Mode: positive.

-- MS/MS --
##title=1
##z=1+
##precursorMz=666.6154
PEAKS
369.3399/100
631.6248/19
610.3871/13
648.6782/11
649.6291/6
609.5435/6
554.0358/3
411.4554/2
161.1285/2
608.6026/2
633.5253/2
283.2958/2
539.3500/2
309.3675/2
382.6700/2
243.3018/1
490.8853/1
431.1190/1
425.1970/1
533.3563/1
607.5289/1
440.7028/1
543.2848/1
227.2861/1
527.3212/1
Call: Tentative composition C45H80NO2+. (p = 0.57). It comes off at 28.6 min.
Peaks: 369.3399 C26H43N+•

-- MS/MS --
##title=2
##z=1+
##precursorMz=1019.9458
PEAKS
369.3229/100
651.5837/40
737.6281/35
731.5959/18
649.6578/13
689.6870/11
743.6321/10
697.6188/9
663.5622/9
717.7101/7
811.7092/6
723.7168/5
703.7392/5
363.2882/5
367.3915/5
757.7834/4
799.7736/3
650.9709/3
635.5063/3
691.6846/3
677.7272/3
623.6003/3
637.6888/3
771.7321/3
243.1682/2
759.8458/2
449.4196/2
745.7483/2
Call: Tentative composition C72H123O2+. A better scan would help confirm this. Much of the strong signal is not assigned to this ion. It comes off at 28.7 min.

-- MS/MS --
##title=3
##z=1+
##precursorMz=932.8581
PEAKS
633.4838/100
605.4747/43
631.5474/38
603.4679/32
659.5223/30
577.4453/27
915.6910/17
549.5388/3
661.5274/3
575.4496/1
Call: Tentative composition C59H114NO6+. A better scan would help confirm this. Much of the strong signal is not assigned to this ion. It comes off at 28.7 min.

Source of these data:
Instrument: LTQ Velos ETD
Preparation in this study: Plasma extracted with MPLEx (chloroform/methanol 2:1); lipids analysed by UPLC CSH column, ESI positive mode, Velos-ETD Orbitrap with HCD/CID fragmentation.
Run type: pooled QC
Method: LC-MS/MS lipidomics, positive mode
Project: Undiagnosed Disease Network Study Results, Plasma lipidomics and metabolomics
